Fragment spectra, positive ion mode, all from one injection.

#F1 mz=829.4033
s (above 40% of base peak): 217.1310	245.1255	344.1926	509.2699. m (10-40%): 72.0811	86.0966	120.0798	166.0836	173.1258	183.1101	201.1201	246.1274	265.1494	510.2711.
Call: By mass alone: 86.0966 C5H12N+, 72.0811 C4H10N+. Retention time: 266 s.

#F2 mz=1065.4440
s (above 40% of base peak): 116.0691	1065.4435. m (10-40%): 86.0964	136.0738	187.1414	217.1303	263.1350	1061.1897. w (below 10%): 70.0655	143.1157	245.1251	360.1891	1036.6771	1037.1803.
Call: By mass alone: 86.0964 C5H12N+, 70.0655 C4H8N+. Commonly read as 86.0964 (leucine or isoleucine immonium), 70.0655 (proline immonium), though other structures fit. Retention time: 267 s.

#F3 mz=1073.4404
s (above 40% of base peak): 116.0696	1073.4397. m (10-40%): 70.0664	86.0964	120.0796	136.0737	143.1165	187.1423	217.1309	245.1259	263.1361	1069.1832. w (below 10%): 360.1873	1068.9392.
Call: By mass alone: 86.0964 C5H12N+. Commonly read as 86.0964 (leucine or isoleucine immonium), though other structures fit. Retention time: 271 s.

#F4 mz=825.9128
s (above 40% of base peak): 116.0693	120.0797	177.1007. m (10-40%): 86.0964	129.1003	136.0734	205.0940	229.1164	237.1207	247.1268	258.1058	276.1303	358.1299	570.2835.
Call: By mass alone: 86.0964 C5H12N+. Commonly read as 86.0964 (leucine or isoleucine immonium), though other structures fit. Retention time: 289 s.

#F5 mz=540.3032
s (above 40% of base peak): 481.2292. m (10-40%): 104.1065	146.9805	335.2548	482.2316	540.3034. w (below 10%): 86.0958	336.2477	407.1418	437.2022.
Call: Best ion formula, uncertain: C26H48NNaO7P+. This scan alone may not settle the call. Retention time: 362 s.

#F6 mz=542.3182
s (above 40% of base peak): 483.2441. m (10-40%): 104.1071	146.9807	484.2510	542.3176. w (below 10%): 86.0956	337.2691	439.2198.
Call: Precursor loses C3H9N to 483.2441. By mass alone: 104.1071 C5H14NO+. Commonly read as 104.1071 (choline), though other structures fit. Retention time: 380 s.

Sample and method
Source: Solanum tuberosum
Instrument: maXis
Preparation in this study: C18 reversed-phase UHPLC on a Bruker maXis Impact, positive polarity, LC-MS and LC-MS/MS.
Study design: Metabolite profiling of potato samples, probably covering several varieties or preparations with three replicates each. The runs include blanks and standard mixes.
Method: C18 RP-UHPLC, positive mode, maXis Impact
Data set: Food potato 2018
